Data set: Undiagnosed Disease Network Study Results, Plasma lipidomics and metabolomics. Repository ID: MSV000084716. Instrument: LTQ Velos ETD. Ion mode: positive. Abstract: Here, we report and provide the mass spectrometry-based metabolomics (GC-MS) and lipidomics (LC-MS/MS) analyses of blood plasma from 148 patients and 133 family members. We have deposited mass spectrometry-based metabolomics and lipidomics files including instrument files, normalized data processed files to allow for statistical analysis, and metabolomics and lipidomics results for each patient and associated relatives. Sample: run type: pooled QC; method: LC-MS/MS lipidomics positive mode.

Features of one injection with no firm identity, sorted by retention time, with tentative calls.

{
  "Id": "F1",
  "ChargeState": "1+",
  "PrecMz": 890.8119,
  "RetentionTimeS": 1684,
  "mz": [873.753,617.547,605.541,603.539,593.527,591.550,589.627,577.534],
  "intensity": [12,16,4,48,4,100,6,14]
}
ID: Tentative composition C56H108NO6+.

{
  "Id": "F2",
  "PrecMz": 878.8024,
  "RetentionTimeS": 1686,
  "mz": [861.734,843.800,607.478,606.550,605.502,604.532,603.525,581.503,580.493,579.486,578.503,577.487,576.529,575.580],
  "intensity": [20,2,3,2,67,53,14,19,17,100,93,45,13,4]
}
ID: Ion formula C55H106NO6+; adduct and structure open. The selected precursor is its M+2 isotope peak.

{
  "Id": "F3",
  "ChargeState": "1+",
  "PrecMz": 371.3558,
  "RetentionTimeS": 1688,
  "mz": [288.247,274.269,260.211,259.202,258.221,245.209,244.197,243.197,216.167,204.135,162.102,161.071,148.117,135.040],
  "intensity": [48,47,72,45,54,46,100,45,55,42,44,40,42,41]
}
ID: Tentative composition C27H45+. The selected precursor is its M+2 isotope peak.

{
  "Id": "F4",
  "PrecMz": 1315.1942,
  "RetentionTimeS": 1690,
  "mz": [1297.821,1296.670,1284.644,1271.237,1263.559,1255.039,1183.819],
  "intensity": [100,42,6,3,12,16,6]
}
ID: Ion formula C90H156NO4+; adduct and structure open. This ion alone may not settle the call. Some main peaks are unassigned, so the spectrum may be mixed.

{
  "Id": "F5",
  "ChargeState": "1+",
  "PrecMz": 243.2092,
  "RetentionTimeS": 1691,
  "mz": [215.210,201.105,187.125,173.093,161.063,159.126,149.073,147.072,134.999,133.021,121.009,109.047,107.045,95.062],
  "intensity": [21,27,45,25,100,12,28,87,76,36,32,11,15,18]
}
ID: Ion formula C18H27+; adduct and structure open. This scan alone may not settle the call. Some main peaks are unassigned, so the spectrum may be mixed.

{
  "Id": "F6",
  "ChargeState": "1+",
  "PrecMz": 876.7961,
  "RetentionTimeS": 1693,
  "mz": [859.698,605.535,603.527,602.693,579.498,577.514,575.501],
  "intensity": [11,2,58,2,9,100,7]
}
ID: Ion formula C55H106NO6+; adduct and structure open. This scan alone may not settle the call.

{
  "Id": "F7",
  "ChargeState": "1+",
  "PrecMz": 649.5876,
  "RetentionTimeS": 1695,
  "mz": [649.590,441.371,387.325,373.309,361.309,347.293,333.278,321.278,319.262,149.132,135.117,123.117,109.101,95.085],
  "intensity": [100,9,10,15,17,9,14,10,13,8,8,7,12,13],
  "label": ["precursor","C30H49O2+","C26H43O2+","C25H41O2+","C24H41O2+","C23H39O2+","C22H37O2+","C21H37O2+","C21H35O2+","C11H17+","C10H15+","C9H15+","C8H13+","C7H11+"]
}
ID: A weak lead: CE 18:2, C45H76O2, [M+H]+. Estimated probability 0.51.

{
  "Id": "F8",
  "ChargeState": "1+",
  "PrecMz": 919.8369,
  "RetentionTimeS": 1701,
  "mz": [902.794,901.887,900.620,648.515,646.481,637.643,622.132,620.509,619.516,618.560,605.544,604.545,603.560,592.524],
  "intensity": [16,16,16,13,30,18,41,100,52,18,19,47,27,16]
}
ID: Tentative composition C57H111N2O6+. This ion alone may not settle the call.
